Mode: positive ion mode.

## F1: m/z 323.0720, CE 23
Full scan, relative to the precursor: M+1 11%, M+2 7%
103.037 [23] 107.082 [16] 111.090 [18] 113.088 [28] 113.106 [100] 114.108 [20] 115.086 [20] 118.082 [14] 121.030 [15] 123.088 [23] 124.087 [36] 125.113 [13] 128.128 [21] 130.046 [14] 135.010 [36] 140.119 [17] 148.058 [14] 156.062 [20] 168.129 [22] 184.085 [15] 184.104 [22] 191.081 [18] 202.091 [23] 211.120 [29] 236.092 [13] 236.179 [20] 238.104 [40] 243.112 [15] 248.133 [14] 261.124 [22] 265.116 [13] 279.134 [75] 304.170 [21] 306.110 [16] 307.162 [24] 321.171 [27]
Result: By mass alone: 115.086 C5H11N2O+, 113.106 C6H13N2+. No formula scored well. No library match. It comes off at 6.6 min.

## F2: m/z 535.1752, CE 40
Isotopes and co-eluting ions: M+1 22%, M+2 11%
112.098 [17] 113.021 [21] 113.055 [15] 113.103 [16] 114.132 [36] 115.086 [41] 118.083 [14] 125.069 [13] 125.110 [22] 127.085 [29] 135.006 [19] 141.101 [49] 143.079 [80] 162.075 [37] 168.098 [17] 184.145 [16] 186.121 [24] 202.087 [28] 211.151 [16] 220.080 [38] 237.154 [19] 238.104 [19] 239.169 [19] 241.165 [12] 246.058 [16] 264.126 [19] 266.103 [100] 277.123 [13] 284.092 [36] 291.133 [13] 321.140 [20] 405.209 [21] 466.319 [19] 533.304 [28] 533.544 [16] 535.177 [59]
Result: By mass alone: 162.075 C6H12NO4+, 141.101 C7H13N2O+, 127.085 C6H11N2O+, 125.069 C6H9N2O+. No formula scored well. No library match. It comes off at 6.6 min.

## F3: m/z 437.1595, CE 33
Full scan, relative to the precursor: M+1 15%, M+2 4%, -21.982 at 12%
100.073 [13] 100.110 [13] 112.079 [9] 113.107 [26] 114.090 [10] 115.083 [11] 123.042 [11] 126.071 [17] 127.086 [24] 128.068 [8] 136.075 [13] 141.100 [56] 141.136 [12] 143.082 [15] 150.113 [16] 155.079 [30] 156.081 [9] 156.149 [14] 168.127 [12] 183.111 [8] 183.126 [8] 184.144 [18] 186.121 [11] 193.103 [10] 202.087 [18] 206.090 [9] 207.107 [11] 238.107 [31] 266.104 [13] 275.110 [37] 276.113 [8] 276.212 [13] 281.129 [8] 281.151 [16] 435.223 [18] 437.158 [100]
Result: By mass alone: 127.086 C6H11N2O+, 114.090 C6H12NO+. No formula scored well. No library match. It comes off at 6.6 min.

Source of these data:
Organism or sample type: Homo sapiens
Mass spectrometer: Agilent 6550 QTOF
Sample: clinical group: unexplained infertility; material: follicular fluid; method: HILIC positive mode; sample source: Follicular fluid; fertility status: UI
Title: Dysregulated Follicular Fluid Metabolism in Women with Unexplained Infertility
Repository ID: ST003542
